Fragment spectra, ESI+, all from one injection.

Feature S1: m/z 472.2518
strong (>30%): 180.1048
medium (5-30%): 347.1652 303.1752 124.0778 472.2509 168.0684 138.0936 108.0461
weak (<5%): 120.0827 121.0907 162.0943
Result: Formula candidates: C27H38NO4S+, score 0.26. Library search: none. Observed at 5.0 min.

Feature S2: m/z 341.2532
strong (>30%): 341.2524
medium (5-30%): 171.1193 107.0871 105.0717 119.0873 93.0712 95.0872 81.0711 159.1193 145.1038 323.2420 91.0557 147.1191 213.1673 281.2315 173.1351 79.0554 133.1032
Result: Precursor loses H2O to 323.2420, C2H4O2 to 281.2315. No formula scored well. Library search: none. Observed at 5.8 min.

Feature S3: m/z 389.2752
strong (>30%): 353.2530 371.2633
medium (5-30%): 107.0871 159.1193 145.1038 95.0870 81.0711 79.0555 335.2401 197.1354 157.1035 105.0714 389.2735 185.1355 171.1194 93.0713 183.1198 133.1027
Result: Precursor loses H2O to 371.2633, 2 H2O to 353.2530. No formula scored well. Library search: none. Observed at 5.6 min.

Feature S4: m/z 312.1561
strong (>30%): 72.0809 [C4H10N+] 172.0970 [C8H14NO3+ loss of C6H8N2O2]
medium (5-30%): 113.0711 [C5H9N2O+ loss of C9H13NO4] 200.0916 [C9H14NO4+ loss of C5H8N2O] 70.0653 [C4H8N+] 101.0234 [C4H5O3+] 312.1549 [C14H22N3O5+ (precursor)] 169.1342 [C9H17N2O+ loss of C5H5NO4] 154.0860 [C8H12NO2+ loss of C6H10N2O3] 197.1289 [C10H17N2O2+ loss of C4H5NO3] 55.0546 [C4H7+]
weak (<5%): 96.0444 86.0965 239.1746 110.0717 100.0390 85.1215 54.0582
Result: C14H22N3O5+; most likely C14H21N3O5 as [M+H]+. No structure assigned. Observed at 3.2 min.

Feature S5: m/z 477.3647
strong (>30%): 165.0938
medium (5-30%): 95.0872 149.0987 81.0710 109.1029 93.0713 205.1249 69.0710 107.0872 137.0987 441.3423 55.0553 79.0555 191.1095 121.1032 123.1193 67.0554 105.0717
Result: Precursor loses 2 H2O to 441.3423. No formula scored well. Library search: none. Observed at 6.9 min.

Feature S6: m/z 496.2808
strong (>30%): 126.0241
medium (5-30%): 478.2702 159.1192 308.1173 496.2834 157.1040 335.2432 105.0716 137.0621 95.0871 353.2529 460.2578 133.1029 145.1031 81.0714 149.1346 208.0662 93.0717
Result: Precursor loses H2O to 478.2702, 2 H2O to 460.2578. No formula scored well. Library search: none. Observed at 4.7 min.

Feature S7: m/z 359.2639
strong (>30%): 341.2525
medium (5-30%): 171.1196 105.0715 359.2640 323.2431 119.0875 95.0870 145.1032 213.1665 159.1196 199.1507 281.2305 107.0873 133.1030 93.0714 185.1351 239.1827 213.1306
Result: Precursor loses H2O to 341.2525, 2 H2O to 323.2431. No formula scored well. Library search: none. Observed at 5.8 min.

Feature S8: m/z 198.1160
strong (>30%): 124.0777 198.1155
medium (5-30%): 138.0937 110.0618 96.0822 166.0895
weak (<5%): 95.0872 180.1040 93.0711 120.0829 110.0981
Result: Precursor loses CH4O to 166.0895, C2H4O2 to 138.0937. No formula scored well. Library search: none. Observed at 4.6 min.

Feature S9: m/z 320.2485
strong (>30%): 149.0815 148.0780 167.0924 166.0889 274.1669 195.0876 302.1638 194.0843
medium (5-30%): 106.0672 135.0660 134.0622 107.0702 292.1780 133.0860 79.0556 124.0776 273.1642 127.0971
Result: By mass alone: 107.0702 C4H11O3+. No formula scored well. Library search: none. Observed at 4.8 min.

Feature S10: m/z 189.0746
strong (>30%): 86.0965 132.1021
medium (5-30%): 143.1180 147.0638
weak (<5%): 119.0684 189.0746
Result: No formula scored well. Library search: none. Observed at 3.0 min.

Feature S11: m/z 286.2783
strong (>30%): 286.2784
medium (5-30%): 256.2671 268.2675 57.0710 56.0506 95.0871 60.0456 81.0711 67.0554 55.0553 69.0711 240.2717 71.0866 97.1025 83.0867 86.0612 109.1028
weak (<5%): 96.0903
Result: Precursor loses H2O to 268.2675, CH2O to 256.2671, CH2O2 to 240.2717. No formula scored well. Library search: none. Observed at 6.8 min.

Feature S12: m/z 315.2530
strong (>30%): 269.0998 203.1275 [C10H19O4+ loss of C8H16] 121.1009 [C9H13+ loss of C9H22O4] 139.1117 [C9H15O+ loss of C9H20O3]
medium (5-30%): 69.0699 [C5H9+] 259.1904 [C14H27O4+ loss of C4H8] 268.0961 93.0698 [C7H9+] 81.0697 [C6H9+] 185.1160 287.1103 79.0540 [C6H7+] 95.0854 [C7H11+] 213.1098 55.0545 [C4H7+] 83.0489 [C5H7O+] 167.1059 [C10H15O2+ loss of C8H20O2] 67.0543 [C5H7+]
Result: The ion is C18H35O4+. Observed at 1.7 min.

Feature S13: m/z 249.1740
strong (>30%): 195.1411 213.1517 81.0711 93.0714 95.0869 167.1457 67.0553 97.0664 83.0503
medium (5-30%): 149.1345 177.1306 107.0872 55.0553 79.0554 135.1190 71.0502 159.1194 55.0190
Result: Precursor loses 2 H2O to 213.1517, 3 H2O to 195.1411. No formula scored well. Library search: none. Observed at 4.1 min.

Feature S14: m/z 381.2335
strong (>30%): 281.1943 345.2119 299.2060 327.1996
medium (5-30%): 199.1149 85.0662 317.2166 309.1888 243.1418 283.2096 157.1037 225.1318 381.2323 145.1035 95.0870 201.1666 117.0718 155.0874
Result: Precursor loses 2 H2O to 345.2119, CH2O2 + H2O to 317.2166. No formula scored well. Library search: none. Observed at 4.6 min.

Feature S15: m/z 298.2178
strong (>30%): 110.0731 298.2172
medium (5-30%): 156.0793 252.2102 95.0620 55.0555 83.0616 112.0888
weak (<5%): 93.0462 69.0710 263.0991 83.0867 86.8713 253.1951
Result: Formula candidates: C20H28NO+, score 0.27. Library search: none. Observed at 4.0 min.

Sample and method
Species: Mus musculus
Acquired on: Q Exactive
Data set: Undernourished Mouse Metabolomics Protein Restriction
